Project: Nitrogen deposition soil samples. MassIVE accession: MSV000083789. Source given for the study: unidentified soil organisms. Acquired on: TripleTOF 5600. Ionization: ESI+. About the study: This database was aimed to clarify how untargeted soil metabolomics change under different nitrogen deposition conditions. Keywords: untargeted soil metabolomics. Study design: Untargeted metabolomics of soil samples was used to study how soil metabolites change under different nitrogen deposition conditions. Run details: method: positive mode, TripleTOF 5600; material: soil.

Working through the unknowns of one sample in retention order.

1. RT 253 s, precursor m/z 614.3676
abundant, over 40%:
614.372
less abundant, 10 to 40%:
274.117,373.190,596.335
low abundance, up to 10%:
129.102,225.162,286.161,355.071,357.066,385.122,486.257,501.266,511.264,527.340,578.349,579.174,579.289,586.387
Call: Precursor loses 2 H2O to 578.349.

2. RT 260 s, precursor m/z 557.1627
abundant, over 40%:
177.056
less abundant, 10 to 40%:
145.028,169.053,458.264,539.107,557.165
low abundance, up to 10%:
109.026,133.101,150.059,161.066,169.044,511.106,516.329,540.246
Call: C28H29O12+; most likely C28H30O13 as [M+H-H2O]+. No structure assigned. This scan alone may not settle the call.
Peak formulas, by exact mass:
- 133.101 C10H13+
- 145.028 C9H5O2+
- 177.056 C10H9O3+
- 557.165 C28H29O12+ (precursor)

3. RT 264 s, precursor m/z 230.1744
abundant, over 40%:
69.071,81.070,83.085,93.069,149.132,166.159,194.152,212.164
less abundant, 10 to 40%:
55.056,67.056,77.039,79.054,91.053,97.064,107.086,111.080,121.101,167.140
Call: C12H24NO3+; most likely C12H23NO3 as [M+H]+. No structure assigned. Likely class: Fatty Acyls.
Peak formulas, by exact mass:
- 69.071 C5H9+
- 77.039 C6H5+
- 79.054 C6H7+
- 81.070 C6H9+
- 83.085 C6H11+
- 91.053 C7H7+
- 93.069 C7H9+
- 97.064 C6H9O+
- 107.086 C8H11+
- 111.080 C7H11O+
- 121.101 C9H13+
- 149.132 C11H17+ loss of CH7NO3
- 166.159 C11H20N+ loss of CH2O2 + H2O
- 212.164 C12H22NO2+ loss of H2O
Chance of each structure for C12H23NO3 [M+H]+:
- 12-amino-12-oxododecanoic acid, NC(=O)CCCCCCCCCCC(=O)O (in silico), p=20%
- none of these, p=80%

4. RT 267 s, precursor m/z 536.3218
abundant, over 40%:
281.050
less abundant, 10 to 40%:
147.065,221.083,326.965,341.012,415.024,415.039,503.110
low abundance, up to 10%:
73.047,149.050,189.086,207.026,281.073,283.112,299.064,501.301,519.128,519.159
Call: Reads as siloxane background ion.

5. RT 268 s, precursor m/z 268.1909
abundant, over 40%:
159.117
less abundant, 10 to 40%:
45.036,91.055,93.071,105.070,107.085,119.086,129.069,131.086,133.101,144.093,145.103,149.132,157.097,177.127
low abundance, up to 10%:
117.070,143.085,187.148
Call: C15H26NO3+; most likely C15H22O3 as [M+NH4]+. No structure assigned.
Peak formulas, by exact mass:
- 91.055 C7H7+
- 93.071 C7H9+
- 105.070 C8H9+
- 107.085 C8H11+
- 117.070 C9H9+
- 119.086 C9H11+
- 131.086 C10H11+
- 133.101 C10H13+
- 143.085 C11H11+
- 144.093 C11H12+•
- 149.132 C11H17+
- 159.117 C12H15+
- 177.127 C12H17O+ loss of C3H9NO2
- 187.148 C14H19+ loss of CH7NO3

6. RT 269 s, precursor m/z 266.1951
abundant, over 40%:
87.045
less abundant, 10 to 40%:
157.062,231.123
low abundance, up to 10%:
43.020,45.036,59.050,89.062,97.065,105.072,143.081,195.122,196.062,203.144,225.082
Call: Formula candidates: C12H28NO5+ (38% of fragment height).

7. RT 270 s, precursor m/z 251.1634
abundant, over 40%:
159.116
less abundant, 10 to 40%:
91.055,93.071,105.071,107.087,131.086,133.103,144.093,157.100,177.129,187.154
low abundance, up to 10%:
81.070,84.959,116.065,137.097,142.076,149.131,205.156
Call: Tentative composition C15H23O3+. This ion alone may not settle the call.

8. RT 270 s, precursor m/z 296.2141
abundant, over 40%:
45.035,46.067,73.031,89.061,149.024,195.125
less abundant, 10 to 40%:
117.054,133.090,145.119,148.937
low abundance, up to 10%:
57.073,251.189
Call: Small ions: 45.035 C2H5O+.

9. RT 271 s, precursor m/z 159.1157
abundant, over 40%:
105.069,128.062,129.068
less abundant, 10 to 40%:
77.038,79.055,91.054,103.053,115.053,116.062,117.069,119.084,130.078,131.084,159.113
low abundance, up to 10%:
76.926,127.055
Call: Tentative composition C12H15+. The call may need more than this one scan.

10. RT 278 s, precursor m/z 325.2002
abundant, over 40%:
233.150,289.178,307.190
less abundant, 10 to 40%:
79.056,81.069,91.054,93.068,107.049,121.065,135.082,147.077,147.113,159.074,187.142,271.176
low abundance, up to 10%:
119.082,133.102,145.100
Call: Tentative composition C18H29O5+. This ion alone may not settle the call.

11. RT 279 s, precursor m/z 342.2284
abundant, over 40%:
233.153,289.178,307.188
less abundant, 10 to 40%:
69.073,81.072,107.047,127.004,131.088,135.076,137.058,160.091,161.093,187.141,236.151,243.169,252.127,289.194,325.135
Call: Tentative composition C18H32NO5+. The call may need more than this one scan.

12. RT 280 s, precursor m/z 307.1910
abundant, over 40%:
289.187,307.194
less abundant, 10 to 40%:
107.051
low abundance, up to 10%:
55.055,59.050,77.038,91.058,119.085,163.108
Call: Tentative composition C18H27O4+. Some main peaks are unassigned, so the spectrum may be mixed.

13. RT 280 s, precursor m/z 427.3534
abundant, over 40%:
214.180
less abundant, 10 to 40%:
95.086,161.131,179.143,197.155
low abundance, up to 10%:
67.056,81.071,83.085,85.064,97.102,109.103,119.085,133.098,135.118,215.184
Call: Tentative composition C24H47N2O4+.
Peak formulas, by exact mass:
- 81.071 C6H9+
- 85.064 C5H9O+
- 95.086 C7H11+
- 119.085 C9H11+
- 133.098 C5H13N2O2+
- 135.118 C10H15+
- 179.143 C12H19O+
- 197.155 C12H21O2+
- 214.180 C12H24NO2+

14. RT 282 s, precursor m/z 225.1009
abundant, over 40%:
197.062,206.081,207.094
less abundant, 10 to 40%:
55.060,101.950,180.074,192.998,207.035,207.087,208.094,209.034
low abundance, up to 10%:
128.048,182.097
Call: Tentative composition C14H13N2O+. The call may need more than this one scan. Some main peaks are unassigned, so the spectrum may be mixed.

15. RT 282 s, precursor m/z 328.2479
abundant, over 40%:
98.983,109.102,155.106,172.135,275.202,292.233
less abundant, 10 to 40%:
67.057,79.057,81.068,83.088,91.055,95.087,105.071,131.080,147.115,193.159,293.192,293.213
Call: Composition C18H34NO4+; not identified further. This scan alone may not settle the call. Some main peaks are unassigned, so the spectrum may be mixed.

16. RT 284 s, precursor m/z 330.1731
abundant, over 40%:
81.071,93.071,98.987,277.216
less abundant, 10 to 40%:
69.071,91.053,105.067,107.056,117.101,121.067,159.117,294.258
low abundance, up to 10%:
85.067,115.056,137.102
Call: Small ions: 159.117 C12H15+, 93.071 C7H9+, 69.071 C5H9+.

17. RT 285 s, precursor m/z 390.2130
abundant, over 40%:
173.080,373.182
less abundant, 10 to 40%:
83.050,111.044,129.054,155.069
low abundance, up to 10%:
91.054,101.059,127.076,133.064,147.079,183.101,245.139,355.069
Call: C18H32NO8+; most likely C18H28O8 as [M+NH4]+. No structure assigned.

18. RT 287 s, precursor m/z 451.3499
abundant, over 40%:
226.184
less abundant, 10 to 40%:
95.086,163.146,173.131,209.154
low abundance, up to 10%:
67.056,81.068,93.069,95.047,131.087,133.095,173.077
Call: Small ions: 131.087 C10H11+, 95.086 C7H11+.

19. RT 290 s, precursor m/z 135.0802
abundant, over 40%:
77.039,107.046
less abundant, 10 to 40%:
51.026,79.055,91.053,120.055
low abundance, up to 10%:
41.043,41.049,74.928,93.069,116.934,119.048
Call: Tentative composition C9H11O+. Possibly formed in the source. Some main peaks are unassigned, so the spectrum may be mixed.

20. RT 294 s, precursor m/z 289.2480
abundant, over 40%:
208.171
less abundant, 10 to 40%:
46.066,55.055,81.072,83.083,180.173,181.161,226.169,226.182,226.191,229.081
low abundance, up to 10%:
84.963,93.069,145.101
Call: C15H33N2O3+; most likely C15H29NO3 as [M+NH4]+. No structure assigned. This scan alone may not settle the call.
Peak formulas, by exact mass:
- 55.055 C4H7+
- 145.101 C11H13+
- 208.171 C13H22NO+ loss of C2H11NO2
- 226.182 C13H24NO2+ loss of C2H9NO
Chance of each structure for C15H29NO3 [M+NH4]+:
- N-Dodecanoyl-N-methylglycine, CCCCCCCCCCCC(=O)N(C)CC(=O)O, p=13%
- 7-(octanoylamino)heptanoic acid, CCCCCCCC(=O)NCCCCCCC(=O)O, p=3%
- 7-(octylamino)-7-oxoheptanoic acid, CCCCCCCCNC(=O)CCCCCC(=O)O, p=3%
- none of these, p=81%

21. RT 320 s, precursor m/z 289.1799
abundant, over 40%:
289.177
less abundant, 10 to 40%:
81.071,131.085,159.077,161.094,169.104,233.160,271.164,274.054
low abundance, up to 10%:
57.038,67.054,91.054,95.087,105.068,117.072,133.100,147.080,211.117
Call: Small ions: 95.087 C7H11+, 91.054 C7H7+, 81.071 C6H9+, 67.054 C5H7+.

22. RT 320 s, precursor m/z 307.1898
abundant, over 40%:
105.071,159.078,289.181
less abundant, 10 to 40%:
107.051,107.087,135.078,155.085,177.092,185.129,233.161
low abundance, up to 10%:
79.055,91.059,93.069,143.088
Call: Tentative composition C18H27O4+.
Peak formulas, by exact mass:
- 79.055 C6H7+
- 105.071 C8H9+
- 155.085 C12H11+
- 177.092 C11H13O2+
- 289.181 C18H25O3+ loss of H2O
Chance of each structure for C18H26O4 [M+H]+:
- diethyl hexyl phthalic acid, CCCCCCc1c(CC)c(CC)cc(C(=O)O)c1C(=O)O, p=13%
- Scopararane G, C=CC1CCC2=C(C(O)C(=O)C3(O)C2CCCC3(C)C)C1O, p=8%
- none of these, p=79%

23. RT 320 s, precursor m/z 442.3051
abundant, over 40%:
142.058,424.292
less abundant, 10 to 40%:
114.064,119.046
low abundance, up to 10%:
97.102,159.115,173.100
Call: Formula candidates: C24H41N3NaO3+ (88% of fragment height).

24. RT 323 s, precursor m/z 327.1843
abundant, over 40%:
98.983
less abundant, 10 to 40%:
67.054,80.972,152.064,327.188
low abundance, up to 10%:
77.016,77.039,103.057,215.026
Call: Small ions: 77.039 C6H5+, 67.054 C5H7+.

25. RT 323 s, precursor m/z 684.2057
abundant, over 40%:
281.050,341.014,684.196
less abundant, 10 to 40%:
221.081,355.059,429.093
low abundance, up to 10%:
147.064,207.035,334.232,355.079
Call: Reads as siloxane background ion.
